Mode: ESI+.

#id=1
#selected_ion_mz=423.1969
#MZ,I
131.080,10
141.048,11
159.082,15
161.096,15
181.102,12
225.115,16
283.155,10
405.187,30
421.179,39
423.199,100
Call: Best ion formula, uncertain: C20H32NaO8+. This scan alone may not settle the call. tR 215 s.

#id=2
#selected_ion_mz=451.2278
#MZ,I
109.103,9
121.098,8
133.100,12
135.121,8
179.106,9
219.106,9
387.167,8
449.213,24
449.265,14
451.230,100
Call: Best ion formula, uncertain: C22H36NaO8+. This scan alone may not settle the call. tR 216 s.

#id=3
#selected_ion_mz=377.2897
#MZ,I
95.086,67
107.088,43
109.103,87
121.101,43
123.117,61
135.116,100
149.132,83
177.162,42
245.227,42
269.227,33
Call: Best ion formula, uncertain: C20H41O6+. This ion alone may not settle the call. tR 217 s.

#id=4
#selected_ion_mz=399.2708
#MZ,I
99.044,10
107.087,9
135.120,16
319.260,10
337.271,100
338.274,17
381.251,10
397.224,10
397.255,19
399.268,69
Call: No formula scored well. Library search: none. tR 217 s.

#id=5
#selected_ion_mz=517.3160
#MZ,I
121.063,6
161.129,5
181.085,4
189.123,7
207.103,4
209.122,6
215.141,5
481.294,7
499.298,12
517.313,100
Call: Composition C30H45O7+; not identified further. This scan alone may not settle the call. tR 218 s.

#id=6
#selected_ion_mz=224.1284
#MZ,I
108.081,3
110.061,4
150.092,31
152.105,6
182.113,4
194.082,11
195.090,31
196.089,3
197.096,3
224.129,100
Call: Best ion formula, uncertain: C12H18NO3+. This scan alone may not settle the call. (p = 0.81). tR 218 s.
Annotated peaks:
- m/z 224.129 C12H18NO3+ (precursor)
- m/z 195.090 C10H13NO3+•
- m/z 150.092 C9H12NO+
- m/z 110.061 C6H8NO+
- m/z 108.081 C7H10N+

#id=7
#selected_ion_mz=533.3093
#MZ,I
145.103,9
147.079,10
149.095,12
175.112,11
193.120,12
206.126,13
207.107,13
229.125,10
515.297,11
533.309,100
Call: Composition C30H45O8+; not identified further. This scan alone may not settle the call. tR 221 s.

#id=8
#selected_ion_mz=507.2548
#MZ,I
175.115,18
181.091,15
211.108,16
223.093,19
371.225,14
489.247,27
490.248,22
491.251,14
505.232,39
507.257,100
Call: Best ion formula, uncertain: C25H40NaO9+. This scan alone may not settle the call. tR 225 s.

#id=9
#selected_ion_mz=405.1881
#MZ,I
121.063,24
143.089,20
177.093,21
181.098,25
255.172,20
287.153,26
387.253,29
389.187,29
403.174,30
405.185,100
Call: Best ion formula, uncertain: C20H30NaO7+. Much of the strong signal is not assigned to this ion. tR 227 s.

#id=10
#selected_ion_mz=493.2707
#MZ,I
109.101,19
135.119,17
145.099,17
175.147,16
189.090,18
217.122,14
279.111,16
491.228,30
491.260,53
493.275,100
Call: By mass alone: 109.101 C8H13+. No formula scored well. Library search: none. tR 232 s.

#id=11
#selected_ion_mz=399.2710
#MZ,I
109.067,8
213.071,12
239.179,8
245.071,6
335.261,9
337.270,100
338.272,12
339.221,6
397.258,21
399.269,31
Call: Best ion formula, uncertain: C20H40NaO6+. (p = 0.64). tR 242 s.
Annotated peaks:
- m/z 399.269 C20H40NaO6+ (precursor)
- m/z 337.270 C19H38NaO3+

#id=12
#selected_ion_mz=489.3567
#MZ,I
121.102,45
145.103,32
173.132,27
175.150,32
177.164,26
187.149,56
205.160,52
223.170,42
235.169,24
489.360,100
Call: Composition C30H49O5+; not identified further. This scan alone may not settle the call. tR 251 s.

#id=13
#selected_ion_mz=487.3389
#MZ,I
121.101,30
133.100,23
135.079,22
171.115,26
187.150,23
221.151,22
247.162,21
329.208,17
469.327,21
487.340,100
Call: Composition C30H47O5+; not identified further. This scan alone may not settle the call. tR 265 s.

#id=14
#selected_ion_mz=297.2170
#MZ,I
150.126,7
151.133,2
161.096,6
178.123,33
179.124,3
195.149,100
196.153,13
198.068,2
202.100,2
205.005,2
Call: Composition C16H29N2O3+; not identified further. This scan alone may not settle the call. (p = 0.95). tR 266 s.
Annotated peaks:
- m/z 195.149 C11H19N2O+
- m/z 178.123 C11H16NO+
- m/z 161.096 C11H13O+

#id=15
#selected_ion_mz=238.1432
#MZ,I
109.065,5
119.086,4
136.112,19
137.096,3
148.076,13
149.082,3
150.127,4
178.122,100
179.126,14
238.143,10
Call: C13H20NO3+; most likely C13H19NO3 as [M+H]+. No structure assigned. (p = 0.86). tR 276 s.
Annotated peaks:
- m/z 238.143 C13H20NO3+ (precursor)
- m/z 178.122 C11H16NO+
- m/z 148.076 C9H10NO+
- m/z 136.112 C9H14N+
- m/z 119.086 C9H11+
- m/z 109.065 C7H9O+

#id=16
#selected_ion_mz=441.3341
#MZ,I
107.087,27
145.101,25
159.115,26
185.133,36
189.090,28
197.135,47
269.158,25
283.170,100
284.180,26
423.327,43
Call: Best ion formula, uncertain: C29H45O3+. tR 283 s.

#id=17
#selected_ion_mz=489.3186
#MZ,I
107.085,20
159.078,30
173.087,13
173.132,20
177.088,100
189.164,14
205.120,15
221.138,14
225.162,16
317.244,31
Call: Best ion formula, uncertain: C27H46NaO6+. (p = 0.59). tR 288 s.
Annotated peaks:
- m/z 317.244 C19H34NaO2+
- m/z 225.162 C17H21+
- m/z 205.120 C11H18NaO2+
- m/z 189.164 C14H21+
- m/z 177.088 C9H14NaO2+
- m/z 173.132 C13H17+
- m/z 159.078 C9H12NaO+
- m/z 107.085 C8H11+

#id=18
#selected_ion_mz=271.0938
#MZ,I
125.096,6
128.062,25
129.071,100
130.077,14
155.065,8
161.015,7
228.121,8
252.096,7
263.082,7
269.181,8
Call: Best ion formula, uncertain: C14H16NaO4+. This scan alone may not settle the call. tR 291 s.

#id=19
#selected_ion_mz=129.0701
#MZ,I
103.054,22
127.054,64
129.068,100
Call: Composition C10H9+; not identified further. This scan alone may not settle the call. tR 291 s.

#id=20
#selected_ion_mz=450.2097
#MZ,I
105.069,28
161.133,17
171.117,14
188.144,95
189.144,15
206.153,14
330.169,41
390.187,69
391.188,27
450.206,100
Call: By mass alone: 171.117 C13H15+, 161.133 C12H17+, 105.069 C8H9+. No formula scored well. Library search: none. tR 300 s.

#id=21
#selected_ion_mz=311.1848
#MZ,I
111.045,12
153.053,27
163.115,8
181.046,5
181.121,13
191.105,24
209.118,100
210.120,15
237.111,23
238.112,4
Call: Best ion formula, uncertain: C17H27O5+. This scan alone may not settle the call. (p = 0.81). tR 304 s.
Annotated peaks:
- m/z 237.111 C13H17O4+
- m/z 209.118 C12H17O3+
- m/z 111.045 C6H7O2+

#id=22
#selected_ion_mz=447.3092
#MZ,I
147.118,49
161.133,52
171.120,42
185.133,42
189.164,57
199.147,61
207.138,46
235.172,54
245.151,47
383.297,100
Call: Composition C27H43O5+; not identified further. tR 309 s.

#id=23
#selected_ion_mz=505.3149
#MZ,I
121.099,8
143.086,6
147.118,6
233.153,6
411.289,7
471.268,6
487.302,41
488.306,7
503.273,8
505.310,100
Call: Best ion formula, uncertain: C27H46NaO7+. This scan alone may not settle the call. (p = 0.81). tR 309 s.
Annotated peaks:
- m/z 505.310 C27H46NaO7+ (precursor)
- m/z 487.302 C27H44NaO6+
- m/z 411.289 C27H39O3+
- m/z 233.153 C15H21O2+
- m/z 143.086 C11H11+

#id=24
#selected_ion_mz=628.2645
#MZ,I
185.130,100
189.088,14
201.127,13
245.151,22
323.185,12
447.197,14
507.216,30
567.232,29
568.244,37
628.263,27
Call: Mass differences fit C2H4O2 to 568.244. No formula scored well. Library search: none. tR 314 s.

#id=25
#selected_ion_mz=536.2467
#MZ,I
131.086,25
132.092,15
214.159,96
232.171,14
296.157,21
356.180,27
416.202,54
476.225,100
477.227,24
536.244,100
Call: Mass differences fit C2H4O2 to 476.225. By mass alone: 131.086 C10H11+. No formula scored well. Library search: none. tR 314 s.

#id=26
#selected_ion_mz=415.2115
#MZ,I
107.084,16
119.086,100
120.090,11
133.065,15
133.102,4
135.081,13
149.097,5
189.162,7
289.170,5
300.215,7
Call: C24H31O6+; most likely C24H30O6 as [M+H]+. No structure assigned. (p = 0.80). tR 324 s.
Chance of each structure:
- Dimethyldibenzylidene sorbitol, Cc1ccc(C2OC3COC(c4ccc(C)c(C)c4)OC3C(C(O)CO)O2)cc1C as [M+H]+ 0.20
- Gelomulide O, CC(=O)OC1CC(OC(C)=O)C2(C)C(CCC34OC3C3=C(C)C(=O)OC3CC42)C1(C)C as [M+H-H2O]+ 0.14
- CCc1ccc(C2OC3COC(c4ccc(CC)cc4)OC3C(C(O)CO)O2)cc1 as [M+H]+ 0.12
- not listed 0.54
Annotated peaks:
- m/z 133.102 C10H13+
- m/z 133.065 C9H9O+
- m/z 119.086 C9H11+

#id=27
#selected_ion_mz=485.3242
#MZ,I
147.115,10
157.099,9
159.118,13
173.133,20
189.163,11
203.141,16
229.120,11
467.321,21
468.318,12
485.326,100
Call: Composition C30H45O5+; not identified further. This scan alone may not settle the call. tR 327 s.

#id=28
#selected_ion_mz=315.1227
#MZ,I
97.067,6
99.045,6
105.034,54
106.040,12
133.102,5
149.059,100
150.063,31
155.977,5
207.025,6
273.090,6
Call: Best ion formula, uncertain: C18H19O5+. This ion alone may not settle the call. (p = 0.75). tR 337 s.
Annotated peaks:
- m/z 149.059 C9H9O2+
- m/z 133.102 C10H13+
- m/z 105.034 C7H5O+

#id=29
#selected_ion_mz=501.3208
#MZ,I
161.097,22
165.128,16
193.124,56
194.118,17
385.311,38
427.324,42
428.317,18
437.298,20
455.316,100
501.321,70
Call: Composition C30H45O6+; not identified further. This scan alone may not settle the call. tR 338 s.

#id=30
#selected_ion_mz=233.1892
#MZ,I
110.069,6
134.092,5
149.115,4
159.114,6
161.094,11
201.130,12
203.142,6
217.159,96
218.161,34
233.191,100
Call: Composition C16H25O+; not identified further. This scan alone may not settle the call. (p = 0.96). tR 338 s.
Annotated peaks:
- m/z 233.191 C16H25O+ (precursor)
- m/z 217.159 C15H21O+
- m/z 203.142 C14H19O+

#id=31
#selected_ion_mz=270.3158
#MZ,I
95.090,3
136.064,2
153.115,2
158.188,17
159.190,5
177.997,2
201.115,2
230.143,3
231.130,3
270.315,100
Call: Composition C18H40N+; not identified further. This scan alone may not settle the call. tR 346 s.

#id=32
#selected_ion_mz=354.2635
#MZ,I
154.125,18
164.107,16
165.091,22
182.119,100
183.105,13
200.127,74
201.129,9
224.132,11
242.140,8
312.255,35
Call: Composition C20H36NO4+; not identified further. This scan alone may not settle the call. tR 365 s.

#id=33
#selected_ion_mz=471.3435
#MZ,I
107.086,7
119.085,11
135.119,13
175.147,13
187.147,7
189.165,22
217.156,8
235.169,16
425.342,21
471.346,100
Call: Composition C30H47O4+; not identified further. This scan alone may not settle the call. tR 368 s.

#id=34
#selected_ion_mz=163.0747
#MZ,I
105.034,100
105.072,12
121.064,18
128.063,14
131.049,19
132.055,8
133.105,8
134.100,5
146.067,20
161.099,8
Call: C10H11O2+; most likely C10H10O2 as [M+H]+. No structure assigned. This scan alone may not settle the call. (p = 0.83). tR 374 s.
Chance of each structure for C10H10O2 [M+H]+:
- Benzoylacetone, CC(=O)CC(=O)c1ccccc1 0.31
- CCC=Cc1ccc2ooc2c1 0.15
- 1-(7-methoxycyclohepta-1,3,4,6-tetraen-1-yl)ethanone, COC1=CC=C=CC=C1C(C)=O 0.04
- not listed 0.50
Annotated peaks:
- m/z 131.049 C9H7O+
- m/z 121.064 C8H9O+
- m/z 105.034 C7H5O+

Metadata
Organism or sample type: Atta texana
Acquired on: maXis
Setting: fungus garden layer D
Material: fungus garden
Method: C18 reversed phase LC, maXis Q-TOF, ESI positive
Extract: dichloromethane-methanol (2:1)
Data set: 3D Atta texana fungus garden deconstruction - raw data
